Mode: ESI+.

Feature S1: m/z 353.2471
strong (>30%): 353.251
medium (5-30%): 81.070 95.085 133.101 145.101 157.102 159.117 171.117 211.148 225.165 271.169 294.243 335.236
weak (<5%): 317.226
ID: Mass differences fit H2O to 335.236, 2 H2O to 317.226. Low-mass fragments fit 171.117 C13H15+, 159.117 C12H15+, 145.101 C11H13+, 133.101 C10H13+, 95.085 C7H11+, 81.070 C6H9+. No confident formula. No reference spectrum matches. Eluted at 4.2 min.

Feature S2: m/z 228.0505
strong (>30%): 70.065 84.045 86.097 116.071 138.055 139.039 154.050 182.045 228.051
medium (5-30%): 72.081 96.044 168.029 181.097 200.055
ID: Ion C9H10NO6+, likely [M+H]+ of C9H9NO6; structure open. Estimated probability 0.71. Eluted at 0.5 min.
Peaks:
  84.045 C4H6NO+
  96.044 C5H6NO+
  138.055 C7H8NO2+ (loss of C2H2O4)
  139.039 C7H7O3+ (loss of C2H3NO3)
  154.050 C7H8NO3+ (loss of C2H2O3)
  168.029 C7H6NO4+ (loss of C2H4O2)
  182.045 C8H8NO4+ (loss of CH2O2)
  200.055 C8H10NO5+ (loss of CO)
  228.051 C9H10NO6+ precursor

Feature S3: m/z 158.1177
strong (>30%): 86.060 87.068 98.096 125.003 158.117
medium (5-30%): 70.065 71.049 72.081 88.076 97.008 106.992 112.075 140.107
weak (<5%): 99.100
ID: Ion C8H16NO2+, likely [M+H]+ of C8H15NO2; structure open. Estimated probability 0.76. Eluted at 0.8 min.
Peaks:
  70.065 C4H8N+ (loss of C4H8O2)
  71.049 C4H7O+ (loss of C4H9NO)
  72.081 C4H10N+ (loss of C4H6O2)
  86.060 C4H8NO+ (loss of C4H8O)
  88.076 C4H10NO+ (loss of C4H6O)
  98.096 C6H12N+ (loss of C2H4O2)
  112.075 C6H10NO+ (loss of C2H6O)
  140.107 C8H14NO+ (loss of H2O)
  158.117 C8H16NO2+ precursor

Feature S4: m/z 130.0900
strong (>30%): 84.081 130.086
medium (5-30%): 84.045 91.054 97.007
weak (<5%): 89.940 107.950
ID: No confident formula. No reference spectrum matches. Eluted at 3.7 min.

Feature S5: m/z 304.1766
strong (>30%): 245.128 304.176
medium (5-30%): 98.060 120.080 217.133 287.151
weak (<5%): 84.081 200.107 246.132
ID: Likely N=C(N)NCCCC1NC(=O)C(Cc2ccccc2)NC1=O or a close isomer (C15H21N5O2, [M+H]+). Class: Carboxylic acids and derivatives. Estimated probability 0.75. Eluted at 0.7 min.
Ranked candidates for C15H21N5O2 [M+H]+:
  N=C(N)NCCCC1NC(=O)C(Cc2ccccc2)NC1=O (0.75)
  none of these (0.25)
Peaks:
  98.060 C5H8NO+
  120.080 C8H10N+
  200.107 C13H14NO+
  217.133 C13H17N2O+ (loss of C2H5N3O)
  245.128 C14H17N2O2+ (loss of CH5N3)
  287.151 C15H19N4O2+ (loss of NH3)
  304.176 C15H22N5O2+ precursor

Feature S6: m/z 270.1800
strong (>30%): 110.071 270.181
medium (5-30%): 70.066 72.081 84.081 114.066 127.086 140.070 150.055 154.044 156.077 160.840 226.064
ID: Low-mass fragments fit 156.077 C6H10N3O2+, 114.066 C4H8N3O+, 110.071 C5H8N3+, 84.081 C5H10N+, 72.081 C4H10N+, 70.066 C4H8N+. Ranked ion formulas (unconfirmed): C13H24N3O3+ (74% of fragment height). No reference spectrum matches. Eluted at 0.6 min.

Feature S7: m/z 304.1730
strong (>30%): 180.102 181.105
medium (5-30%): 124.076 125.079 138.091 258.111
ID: Tentative composition C17H23N2O3+. The selected precursor is its M+1 isotope peak. Estimated probability 0.86. Eluted at 3.2 min.

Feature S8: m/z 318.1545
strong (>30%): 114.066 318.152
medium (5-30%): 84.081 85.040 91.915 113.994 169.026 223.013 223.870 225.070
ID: Low-mass fragments fit 114.066 C4H8N3O+, 85.040 C3H5N2O+, 84.081 C5H10N+. No confident formula. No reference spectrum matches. Eluted at 2.3 min.

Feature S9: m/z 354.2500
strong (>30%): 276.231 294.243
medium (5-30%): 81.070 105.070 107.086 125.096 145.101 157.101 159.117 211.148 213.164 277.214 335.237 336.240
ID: Tentative composition C24H33O2+. The selected precursor is its M+1 isotope peak. Eluted at 4.2 min.

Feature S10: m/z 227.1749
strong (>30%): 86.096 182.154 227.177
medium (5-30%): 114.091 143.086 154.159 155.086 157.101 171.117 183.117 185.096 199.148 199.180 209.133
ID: Mass differences fit CO to 199.180, CH3NO to 182.154. Low-mass fragments fit 154.159 C10H20N+, 114.091 C6H12NO+, 86.096 C5H12N+. Ranked ion formulas (unconfirmed): C12H23N2O2+ (41% of fragment height). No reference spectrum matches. Eluted at 3.5 min.

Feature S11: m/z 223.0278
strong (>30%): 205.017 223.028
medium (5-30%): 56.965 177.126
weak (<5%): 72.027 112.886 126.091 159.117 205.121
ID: Likely calcium adduct ion: CaC9H11O4+. Estimated probability 0.58. Eluted at 2.7 min.

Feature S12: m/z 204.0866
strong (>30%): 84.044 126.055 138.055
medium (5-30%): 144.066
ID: Likely N-acetylglucosamine, CC(=O)NC1C(O)OC(CO)C(O)C1O or a close isomer (C8H15NO6, [M+H-H2O]+). Estimated probability 0.78. Eluted at 3.1 min.
Ranked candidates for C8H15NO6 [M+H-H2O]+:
  N-acetylglucosamine, CC(=O)NC1C(O)OC(CO)C(O)C1O (0.45)
  N-Acetyl-D-Mannosamine, CC(=O)NC(C=O)C(O)C(O)C(O)CO (0.05)
  none of these (0.50)
Peaks:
  84.044 C4H6NO+
  126.055 C6H8NO2+ (loss of C2H6O3)
  138.055 C7H8NO2+ (loss of CH6O3)
  144.066 C6H10NO3+ (loss of C2H4O2)

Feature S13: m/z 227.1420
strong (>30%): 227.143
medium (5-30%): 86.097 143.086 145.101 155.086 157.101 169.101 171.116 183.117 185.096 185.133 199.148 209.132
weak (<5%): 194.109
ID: Mass differences fit H2O to 209.132, CO to 199.148, C2H2O to 185.133, C3H6 to 185.096. Low-mass fragments fit 171.116 C13H15+, 169.101 C13H13+, 157.101 C12H13+, 155.086 C12H11+, 145.101 C11H13+, 143.086 C11H11+. No confident formula. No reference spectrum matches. Eluted at 3.6 min.

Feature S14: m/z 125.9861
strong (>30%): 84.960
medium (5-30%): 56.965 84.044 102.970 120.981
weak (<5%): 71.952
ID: Likely calcium adduct ion: CaC3H4NO2+. Estimated probability 0.65. Eluted at 2.5 min.

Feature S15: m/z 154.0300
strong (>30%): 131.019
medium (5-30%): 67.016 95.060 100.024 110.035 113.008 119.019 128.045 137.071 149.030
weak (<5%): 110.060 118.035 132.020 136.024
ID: No confident formula. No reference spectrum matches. Eluted at 0.3 min.

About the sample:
Organism: Mus musculus
Acquired on: Q Exactive
Study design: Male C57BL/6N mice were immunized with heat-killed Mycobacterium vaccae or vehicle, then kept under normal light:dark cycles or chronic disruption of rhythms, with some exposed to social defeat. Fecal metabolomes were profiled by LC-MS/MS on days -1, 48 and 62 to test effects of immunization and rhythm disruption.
Run details: material: feces; method: C18 reverse phase, positive mode, Q Exactive; treatment: vehicle (borate-buffered saline); strain: C57BL/6N; latitude and longitude as deposited: 40.10 N, 107.25 W; social defeat: SD; setting: chronic disruption of rhythms; time: day -1
Study: ONR Primary - Stool
Repository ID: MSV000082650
